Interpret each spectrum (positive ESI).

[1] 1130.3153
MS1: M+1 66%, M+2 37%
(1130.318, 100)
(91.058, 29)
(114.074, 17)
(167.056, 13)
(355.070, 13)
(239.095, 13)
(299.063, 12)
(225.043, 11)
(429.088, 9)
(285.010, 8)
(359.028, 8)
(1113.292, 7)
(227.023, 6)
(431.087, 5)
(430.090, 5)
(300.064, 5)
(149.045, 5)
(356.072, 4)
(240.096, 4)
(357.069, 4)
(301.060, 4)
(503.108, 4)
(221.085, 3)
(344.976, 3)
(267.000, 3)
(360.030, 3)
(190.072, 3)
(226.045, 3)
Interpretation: Reads as siloxane background ion. Retention time: 16.9 min.

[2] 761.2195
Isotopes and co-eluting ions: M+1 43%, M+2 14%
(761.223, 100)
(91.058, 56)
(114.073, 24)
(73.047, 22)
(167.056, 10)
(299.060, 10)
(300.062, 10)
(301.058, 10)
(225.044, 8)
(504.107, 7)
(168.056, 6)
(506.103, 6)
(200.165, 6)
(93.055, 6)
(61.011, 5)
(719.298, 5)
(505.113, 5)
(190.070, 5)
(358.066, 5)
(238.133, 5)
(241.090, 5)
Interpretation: By mass alone: 168.056 C10H6N3+, 93.055 C3H9O3+. Formula: undetermined. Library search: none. Retention time: 15.3 min.

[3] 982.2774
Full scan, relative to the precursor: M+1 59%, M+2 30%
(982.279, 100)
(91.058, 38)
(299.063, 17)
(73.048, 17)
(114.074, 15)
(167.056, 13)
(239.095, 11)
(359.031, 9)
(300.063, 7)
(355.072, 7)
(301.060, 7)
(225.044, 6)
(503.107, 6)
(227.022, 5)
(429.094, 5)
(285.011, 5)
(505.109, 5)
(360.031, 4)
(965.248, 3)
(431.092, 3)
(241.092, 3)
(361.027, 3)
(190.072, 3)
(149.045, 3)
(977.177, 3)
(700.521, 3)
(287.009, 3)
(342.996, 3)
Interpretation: Reads as siloxane background ion. Retention time: 16.4 min.

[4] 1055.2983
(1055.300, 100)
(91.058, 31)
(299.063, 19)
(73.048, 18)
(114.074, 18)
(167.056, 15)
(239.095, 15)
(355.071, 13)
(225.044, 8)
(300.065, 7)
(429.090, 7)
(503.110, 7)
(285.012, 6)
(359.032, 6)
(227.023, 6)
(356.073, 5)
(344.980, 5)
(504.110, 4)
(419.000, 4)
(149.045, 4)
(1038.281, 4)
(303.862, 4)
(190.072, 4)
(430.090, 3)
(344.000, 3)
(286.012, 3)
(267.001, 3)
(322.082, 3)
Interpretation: Reads as siloxane background ion. Retention time: 16.7 min.

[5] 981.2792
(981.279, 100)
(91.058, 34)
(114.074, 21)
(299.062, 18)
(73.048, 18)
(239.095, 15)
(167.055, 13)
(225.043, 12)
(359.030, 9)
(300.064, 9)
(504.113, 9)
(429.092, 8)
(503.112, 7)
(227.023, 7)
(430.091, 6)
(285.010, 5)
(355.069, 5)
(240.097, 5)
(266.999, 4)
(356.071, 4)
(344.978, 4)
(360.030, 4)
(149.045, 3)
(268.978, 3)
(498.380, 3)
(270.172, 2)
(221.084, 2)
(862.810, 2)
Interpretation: Reads as siloxane background ion. Retention time: 16.4 min.

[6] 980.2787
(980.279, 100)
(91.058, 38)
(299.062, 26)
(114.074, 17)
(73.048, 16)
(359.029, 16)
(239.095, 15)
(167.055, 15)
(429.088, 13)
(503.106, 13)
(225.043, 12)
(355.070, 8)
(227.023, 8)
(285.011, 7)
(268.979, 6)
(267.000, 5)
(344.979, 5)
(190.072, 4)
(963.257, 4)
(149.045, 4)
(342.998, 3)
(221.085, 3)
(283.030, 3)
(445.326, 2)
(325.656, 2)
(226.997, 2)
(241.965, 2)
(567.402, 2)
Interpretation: Reads as siloxane background ion. Retention time: 16.4 min.

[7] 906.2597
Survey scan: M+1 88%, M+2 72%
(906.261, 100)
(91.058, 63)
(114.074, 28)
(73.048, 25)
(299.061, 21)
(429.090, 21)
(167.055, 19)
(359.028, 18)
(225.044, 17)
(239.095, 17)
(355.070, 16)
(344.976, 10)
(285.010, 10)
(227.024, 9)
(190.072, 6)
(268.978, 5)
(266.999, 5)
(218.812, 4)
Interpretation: Reads as siloxane background ion. Retention time: 16.1 min.

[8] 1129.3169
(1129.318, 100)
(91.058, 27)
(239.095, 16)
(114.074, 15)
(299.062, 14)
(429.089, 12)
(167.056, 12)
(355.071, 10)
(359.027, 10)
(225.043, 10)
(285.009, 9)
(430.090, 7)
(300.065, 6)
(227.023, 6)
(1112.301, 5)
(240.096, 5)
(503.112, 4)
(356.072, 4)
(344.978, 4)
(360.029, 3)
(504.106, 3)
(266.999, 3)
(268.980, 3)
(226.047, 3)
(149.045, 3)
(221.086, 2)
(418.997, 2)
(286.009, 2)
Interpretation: Reads as siloxane background ion. Retention time: 16.9 min.

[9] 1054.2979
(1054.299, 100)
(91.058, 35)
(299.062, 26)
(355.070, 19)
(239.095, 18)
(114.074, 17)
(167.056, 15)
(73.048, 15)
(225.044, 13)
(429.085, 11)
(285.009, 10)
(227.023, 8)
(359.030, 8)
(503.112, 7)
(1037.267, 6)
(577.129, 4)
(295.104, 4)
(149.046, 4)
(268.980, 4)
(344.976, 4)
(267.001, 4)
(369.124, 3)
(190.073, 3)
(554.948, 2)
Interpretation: Reads as siloxane background ion. Retention time: 16.7 min.

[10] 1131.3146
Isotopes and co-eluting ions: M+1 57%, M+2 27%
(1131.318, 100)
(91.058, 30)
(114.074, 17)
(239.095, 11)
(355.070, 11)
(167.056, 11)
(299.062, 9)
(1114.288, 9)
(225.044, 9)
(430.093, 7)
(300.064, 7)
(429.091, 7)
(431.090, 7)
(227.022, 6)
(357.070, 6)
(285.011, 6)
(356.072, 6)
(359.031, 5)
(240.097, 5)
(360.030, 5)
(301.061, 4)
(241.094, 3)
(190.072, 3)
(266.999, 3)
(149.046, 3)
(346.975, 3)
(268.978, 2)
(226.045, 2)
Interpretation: Reads as siloxane background ion. Retention time: 16.9 min.

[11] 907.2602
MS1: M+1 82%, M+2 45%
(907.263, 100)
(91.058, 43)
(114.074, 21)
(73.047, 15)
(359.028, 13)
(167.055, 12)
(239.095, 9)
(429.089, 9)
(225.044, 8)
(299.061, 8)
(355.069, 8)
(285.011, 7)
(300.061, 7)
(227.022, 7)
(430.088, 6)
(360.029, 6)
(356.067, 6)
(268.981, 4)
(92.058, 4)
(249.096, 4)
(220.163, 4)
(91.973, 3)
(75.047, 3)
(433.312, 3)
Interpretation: Reads as siloxane background ion. Retention time: 16.1 min.

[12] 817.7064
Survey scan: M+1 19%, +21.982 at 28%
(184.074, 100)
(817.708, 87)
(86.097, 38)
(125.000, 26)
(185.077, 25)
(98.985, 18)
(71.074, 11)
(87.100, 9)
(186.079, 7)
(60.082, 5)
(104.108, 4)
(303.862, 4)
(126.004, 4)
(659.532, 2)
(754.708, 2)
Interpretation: Tentatively the lipid SM 42:1;O2 (C47H95N2O6P, [M+H]+). The selected precursor is its M+2 isotope peak. Retention time: 15.9 min.

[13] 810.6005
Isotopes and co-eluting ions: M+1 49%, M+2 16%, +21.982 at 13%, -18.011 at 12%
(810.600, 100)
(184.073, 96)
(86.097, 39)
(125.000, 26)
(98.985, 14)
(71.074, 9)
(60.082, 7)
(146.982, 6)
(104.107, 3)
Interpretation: By mass alone: 86.097 C5H12N+, 60.082 C3H10N+. Formula: undetermined. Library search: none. Retention time: 14.0 min.

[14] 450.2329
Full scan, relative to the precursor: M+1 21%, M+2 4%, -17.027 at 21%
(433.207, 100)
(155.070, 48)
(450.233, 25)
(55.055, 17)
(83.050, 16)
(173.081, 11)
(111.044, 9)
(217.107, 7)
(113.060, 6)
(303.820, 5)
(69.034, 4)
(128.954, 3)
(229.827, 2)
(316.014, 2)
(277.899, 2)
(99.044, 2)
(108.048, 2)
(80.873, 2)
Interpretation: The ion is C20H36NO10+. Retention time: 15.3 min.

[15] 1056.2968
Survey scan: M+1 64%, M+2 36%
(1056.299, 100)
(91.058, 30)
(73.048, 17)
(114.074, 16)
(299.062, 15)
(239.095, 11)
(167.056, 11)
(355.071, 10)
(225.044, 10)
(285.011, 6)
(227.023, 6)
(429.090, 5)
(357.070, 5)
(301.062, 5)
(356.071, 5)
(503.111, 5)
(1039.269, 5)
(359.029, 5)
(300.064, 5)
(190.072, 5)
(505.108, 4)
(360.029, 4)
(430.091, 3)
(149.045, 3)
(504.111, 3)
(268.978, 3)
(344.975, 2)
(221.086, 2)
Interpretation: Reads as siloxane background ion. Retention time: 16.7 min.

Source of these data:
Source: Mus musculus
Instrument: Thermo Q Exactive HF hybrid Orbitrap
Sample: material: Cultured cells; treatment: vehicle; vehicle: Vehicle; chromatography: HILIC; WatersTM CSH-C18 (2.1 x100 mm, 1.7 μm)
Dataset: Targeting Pancreatic Cancer Metabolic Dependencies through Glutamine Antagonism (Lipidomics mus musculus)
Repository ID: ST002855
